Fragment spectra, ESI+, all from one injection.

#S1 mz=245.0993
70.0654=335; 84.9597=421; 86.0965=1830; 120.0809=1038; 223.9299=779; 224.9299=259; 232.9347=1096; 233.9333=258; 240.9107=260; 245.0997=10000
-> Low-mass fragments fit 120.0809 C8H10N+, 86.0965 C5H12N+, 70.0654 C4H8N+. Observed at 6.6 min.

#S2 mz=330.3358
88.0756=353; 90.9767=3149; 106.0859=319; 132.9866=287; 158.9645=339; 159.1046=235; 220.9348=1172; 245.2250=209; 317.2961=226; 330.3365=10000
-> Ion formula C20H44NO2+; adduct and structure open. A better scan would help confirm this. Observed at 6.7 min.

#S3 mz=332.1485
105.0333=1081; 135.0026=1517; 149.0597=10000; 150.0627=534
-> Tentatively Diethylene glycol dibenzoate, O=C(OCCOCCOC(=O)c1ccccc1)c1ccccc1 (C18H18O5, [M+NH4]+). This spectrum alone may not be enough to confirm it. Estimated probability 0.57. Observed at 6.5 min.
Assigned peaks: m/z 105.0333 C7H5O+; m/z 149.0597 C9H9O2+
Ranked candidates for C18H18O5 [M+NH4]+: Diethylene glycol dibenzoate, O=C(OCCOCCOC(=O)c1ccccc1)c1ccccc1 0.57; not listed 0.43

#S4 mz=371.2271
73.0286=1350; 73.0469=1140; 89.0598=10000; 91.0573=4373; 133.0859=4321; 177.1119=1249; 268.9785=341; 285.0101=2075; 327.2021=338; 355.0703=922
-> Likely Octaethylene glycol, OCCOCCOCCOCCOCCOCCOCCOCCO (C16H34O9, [M+H]+). Estimated probability 0.89. Observed at 6.6 min.
Assigned peaks: m/z 73.0286 C3H5O2+; m/z 89.0598 C4H9O2+ from *CCOCCO; m/z 133.0859 C6H13O3+ from *CCOCCOCCO; m/z 177.1119 C8H17O4+ from *CCOCCOCCOCCO
Ranked candidates for C16H34O9 [M+H]+: Octaethylene glycol, OCCOCCOCCOCCOCCOCCOCCOCCO 0.89; not listed 0.11

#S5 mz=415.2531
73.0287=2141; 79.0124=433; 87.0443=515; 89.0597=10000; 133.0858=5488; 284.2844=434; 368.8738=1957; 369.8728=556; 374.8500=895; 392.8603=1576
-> Likely Nonaethylene glycol, OCCOCCOCCOCCOCCOCCOCCOCCOCCO (C18H38O10, [M+H]+). A better scan would help confirm this. Estimated probability 0.86. Observed at 6.5 min.
Assigned peaks: m/z 73.0287 C3H5O2+; m/z 87.0443 C4H7O2+; m/z 89.0597 C4H9O2+ from *CCOCCO; m/z 133.0858 C6H13O3+ from *CCOCCOCCO
Ranked candidates for C18H38O10 [M+H]+: Nonaethylene glycol, OCCOCCOCCOCCOCCOCCOCCOCCOCCO 0.86; not listed 0.14

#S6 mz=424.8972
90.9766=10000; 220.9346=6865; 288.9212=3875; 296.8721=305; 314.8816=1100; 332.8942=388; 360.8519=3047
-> Reads as inorganic or metal-containing ion. A better scan would help confirm this. Estimated probability 0.69. Observed at 6.6 min.

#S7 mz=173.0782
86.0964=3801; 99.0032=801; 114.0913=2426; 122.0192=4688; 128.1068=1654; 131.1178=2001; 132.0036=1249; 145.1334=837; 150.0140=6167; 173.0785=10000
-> No annotation. Observed at 6.5 min.

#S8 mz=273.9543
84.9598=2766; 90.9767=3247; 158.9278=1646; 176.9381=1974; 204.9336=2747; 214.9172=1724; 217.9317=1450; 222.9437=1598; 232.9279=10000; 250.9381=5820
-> Reads as inorganic or metal-containing ion. Estimated probability 0.80. Observed at 6.6 min.

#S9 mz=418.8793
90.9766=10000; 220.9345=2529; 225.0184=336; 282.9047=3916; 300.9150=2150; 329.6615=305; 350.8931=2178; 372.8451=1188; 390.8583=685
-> Reads as inorganic or metal-containing ion. Estimated probability 0.80. Observed at 6.7 min.

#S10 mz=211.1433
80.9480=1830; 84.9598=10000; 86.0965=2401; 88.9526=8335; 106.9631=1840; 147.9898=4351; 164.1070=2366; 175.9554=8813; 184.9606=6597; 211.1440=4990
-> Tentative composition C11H19N2O2+. A better scan would help confirm this. Much of the strong signal is not assigned to this ion. Observed at 6.8 min.

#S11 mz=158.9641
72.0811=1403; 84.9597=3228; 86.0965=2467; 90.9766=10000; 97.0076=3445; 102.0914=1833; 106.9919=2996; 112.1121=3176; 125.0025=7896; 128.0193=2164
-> No confident match or formula. Observed at 6.6 min.

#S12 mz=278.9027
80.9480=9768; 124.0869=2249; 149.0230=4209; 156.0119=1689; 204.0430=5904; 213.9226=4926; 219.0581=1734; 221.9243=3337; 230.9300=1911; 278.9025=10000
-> Not annotated. Observed at 6.5 min.

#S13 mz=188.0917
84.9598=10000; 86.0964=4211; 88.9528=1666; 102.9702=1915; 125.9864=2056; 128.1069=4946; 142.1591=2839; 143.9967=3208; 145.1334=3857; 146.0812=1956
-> Tentative composition C8H14NO4+. Much of the strong signal is not assigned to this ion. Observed at 6.8 min.

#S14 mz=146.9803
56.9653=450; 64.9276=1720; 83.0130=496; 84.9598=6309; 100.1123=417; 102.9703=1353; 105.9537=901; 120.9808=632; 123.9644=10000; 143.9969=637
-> Reads as inorganic or metal-containing ion. Estimated probability 0.80. Observed at 6.7 min.

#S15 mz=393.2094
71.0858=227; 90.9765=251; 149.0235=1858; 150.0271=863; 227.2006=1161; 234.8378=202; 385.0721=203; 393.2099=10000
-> Likely Octaethylene glycol, OCCOCCOCCOCCOCCOCCOCCOCCO (C16H34O9, [M+Na]+). Another ion of the same compound would help confirm this. Estimated probability 0.83. Observed at 6.6 min.
Assigned peaks: m/z 71.0858 C5H11+; m/z 149.0235 C8H5O3+; m/z 227.2006 C14H27O2+; m/z 393.2099 C16H34NaO9+ (precursor)

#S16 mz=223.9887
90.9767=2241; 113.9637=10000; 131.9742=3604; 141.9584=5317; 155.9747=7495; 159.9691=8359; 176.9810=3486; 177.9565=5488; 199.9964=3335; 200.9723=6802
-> Reads as inorganic or metal-containing ion. Estimated probability 0.80. Observed at 6.9 min.

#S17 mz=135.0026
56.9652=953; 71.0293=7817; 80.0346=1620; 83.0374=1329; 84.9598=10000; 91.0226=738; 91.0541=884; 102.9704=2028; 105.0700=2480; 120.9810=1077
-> Unknown. Observed at 6.5 min.

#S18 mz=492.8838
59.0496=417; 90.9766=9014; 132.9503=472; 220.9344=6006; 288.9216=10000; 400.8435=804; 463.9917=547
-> Reads as inorganic or metal-containing ion. Estimated probability 0.80. Observed at 6.8 min.

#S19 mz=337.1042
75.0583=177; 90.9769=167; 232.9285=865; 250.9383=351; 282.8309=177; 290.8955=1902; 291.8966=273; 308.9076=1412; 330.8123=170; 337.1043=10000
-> Ion formula C18H18NaO5+; adduct and structure open. Another ion of the same compound would help confirm this. Observed at 6.9 min.

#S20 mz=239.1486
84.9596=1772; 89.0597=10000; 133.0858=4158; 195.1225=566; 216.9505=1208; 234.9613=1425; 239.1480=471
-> Likely pentaethylene glycol, OCCOCCOCCOCCOCCO (C10H22O6, [M+H]+). Estimated probability 0.87. Observed at 6.6 min.
Assigned peaks: m/z 89.0597 C4H9O2+ from *CCOCCO; m/z 133.0858 C6H13O3+ from *CCOCCOCCO; m/z 195.1225 C8H19O5+ (loss of C2H4O); m/z 239.1480 C10H23O6+ (precursor)
Ranked candidates for C10H22O6 [M+H]+: pentaethylene glycol, OCCOCCOCCOCCOCCO 0.87; not listed 0.13

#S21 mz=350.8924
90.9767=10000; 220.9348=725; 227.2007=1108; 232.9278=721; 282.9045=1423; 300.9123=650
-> Reads as inorganic or metal-containing ion. Estimated probability 0.80. Observed at 6.8 min.

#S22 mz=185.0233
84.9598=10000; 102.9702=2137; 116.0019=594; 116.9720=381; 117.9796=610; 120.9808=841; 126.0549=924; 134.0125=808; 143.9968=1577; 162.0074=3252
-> Reads as calcium adduct ion (CaC5H9N2O3+). Estimated probability 0.93. Observed at 6.7 min.

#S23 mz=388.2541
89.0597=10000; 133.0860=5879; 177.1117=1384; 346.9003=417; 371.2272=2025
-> Likely Octaethylene glycol, OCCOCCOCCOCCOCCOCCOCCOCCO (C16H34O9, [M+NH4]+). Estimated probability 0.90. Observed at 6.7 min.
Assigned peaks: m/z 89.0597 C4H9O2+ from *CCOCCO; m/z 133.0860 C6H13O3+ from *CCOCCOCCO; m/z 177.1117 C8H17O4+ from *CCOCCOCCOCCO; m/z 371.2272 C16H35O9+ (loss of NH3)
Ranked candidates for C16H34O9 [M+NH4]+: Octaethylene glycol, OCCOCCOCCOCCOCCOCCOCCOCCO 0.90; not listed 0.10

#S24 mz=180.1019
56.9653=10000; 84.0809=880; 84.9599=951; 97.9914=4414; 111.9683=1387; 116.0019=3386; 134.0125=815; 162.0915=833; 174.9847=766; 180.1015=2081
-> Tentative composition C10H14NO2+. Much of the strong signal is not assigned to this ion. Observed at 6.7 min.

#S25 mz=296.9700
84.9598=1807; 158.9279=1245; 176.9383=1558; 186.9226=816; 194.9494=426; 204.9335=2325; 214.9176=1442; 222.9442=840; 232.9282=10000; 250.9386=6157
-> Reads as inorganic or metal-containing ion. Estimated probability 0.80. Observed at 7.0 min.

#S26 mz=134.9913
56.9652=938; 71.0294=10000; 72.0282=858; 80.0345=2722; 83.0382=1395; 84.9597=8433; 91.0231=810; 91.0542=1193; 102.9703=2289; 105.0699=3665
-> Reads as inorganic or metal-containing ion. A better scan would help confirm this. Estimated probability 0.78. Observed at 6.8 min.

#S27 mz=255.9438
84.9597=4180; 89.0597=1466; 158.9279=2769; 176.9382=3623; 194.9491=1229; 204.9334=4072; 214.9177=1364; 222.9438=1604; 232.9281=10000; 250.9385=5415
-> Reads as inorganic or metal-containing ion. Estimated probability 0.80. Observed at 6.7 min.

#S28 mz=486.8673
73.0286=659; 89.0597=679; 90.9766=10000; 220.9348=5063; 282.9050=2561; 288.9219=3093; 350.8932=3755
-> Reads as inorganic or metal-containing ion. Estimated probability 0.80. Observed at 6.6 min.

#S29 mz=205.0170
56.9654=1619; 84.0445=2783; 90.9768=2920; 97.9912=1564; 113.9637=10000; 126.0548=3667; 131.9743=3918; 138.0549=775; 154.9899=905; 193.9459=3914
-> Not annotated. Observed at 6.9 min.

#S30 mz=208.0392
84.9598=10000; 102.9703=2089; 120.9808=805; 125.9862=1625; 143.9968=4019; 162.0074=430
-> Reads as calcium adduct ion (CaC7H10N3O2+). Estimated probability 0.80. Observed at 7.0 min.

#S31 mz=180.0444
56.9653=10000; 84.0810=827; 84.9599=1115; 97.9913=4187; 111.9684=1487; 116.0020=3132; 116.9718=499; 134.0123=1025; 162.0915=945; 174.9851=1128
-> Reads as calcium adduct ion (CaC6H10N3O+). Estimated probability 0.52. Observed at 6.6 min.

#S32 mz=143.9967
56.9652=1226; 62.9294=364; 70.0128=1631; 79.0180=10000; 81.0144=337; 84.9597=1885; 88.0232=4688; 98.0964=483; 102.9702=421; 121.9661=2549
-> Reads as inorganic or metal-containing ion. A better scan would help confirm this. Estimated probability 0.78. Observed at 6.9 min.

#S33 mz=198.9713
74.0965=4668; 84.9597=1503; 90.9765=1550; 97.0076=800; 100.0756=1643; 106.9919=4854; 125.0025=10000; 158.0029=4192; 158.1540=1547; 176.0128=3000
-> No annotation. Observed at 6.8 min.

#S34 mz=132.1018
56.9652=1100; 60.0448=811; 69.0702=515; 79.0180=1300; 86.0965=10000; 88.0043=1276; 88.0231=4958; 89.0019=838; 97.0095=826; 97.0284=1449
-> Likely formula C6H13NO2 ([M+H]+, ion C6H14NO2+). Much of the strong signal is not assigned to this ion. Observed at 6.6 min.

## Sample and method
Mass spectrometer: Q Exactive
Study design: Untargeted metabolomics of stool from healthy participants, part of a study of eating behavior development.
Sample metadata: run type: blank; method: C18 RP-UHPLC, Q Exactive, positive mode
Dataset: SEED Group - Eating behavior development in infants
